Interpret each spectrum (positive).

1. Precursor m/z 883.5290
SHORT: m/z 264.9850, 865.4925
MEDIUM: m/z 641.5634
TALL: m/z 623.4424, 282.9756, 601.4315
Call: Probably PI 36:3, C45H81O13P, as [M+Na]+. A better scan would help confirm this. RT 924 s.
Peak formulas, by exact mass: 601.4315 C33H61O9+

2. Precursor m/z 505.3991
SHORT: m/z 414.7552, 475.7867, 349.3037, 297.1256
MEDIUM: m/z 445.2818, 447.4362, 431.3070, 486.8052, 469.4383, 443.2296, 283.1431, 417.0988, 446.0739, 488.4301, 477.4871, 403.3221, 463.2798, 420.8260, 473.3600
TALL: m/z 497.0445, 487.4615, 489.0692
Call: Tentative composition C30H53N2O4+. A better scan would help confirm this. Some main peaks are unassigned, so the spectrum may be mixed. RT 926 s.

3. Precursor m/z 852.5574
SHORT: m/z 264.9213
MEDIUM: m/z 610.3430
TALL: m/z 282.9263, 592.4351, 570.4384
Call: Tentative composition C43H83NO13P+. This ion alone may not settle the call. Some main peaks are unassigned, so the spectrum may be mixed. RT 932 s.

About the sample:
Species: Homo sapiens
Acquired on: LTQ Velos ETD
Sample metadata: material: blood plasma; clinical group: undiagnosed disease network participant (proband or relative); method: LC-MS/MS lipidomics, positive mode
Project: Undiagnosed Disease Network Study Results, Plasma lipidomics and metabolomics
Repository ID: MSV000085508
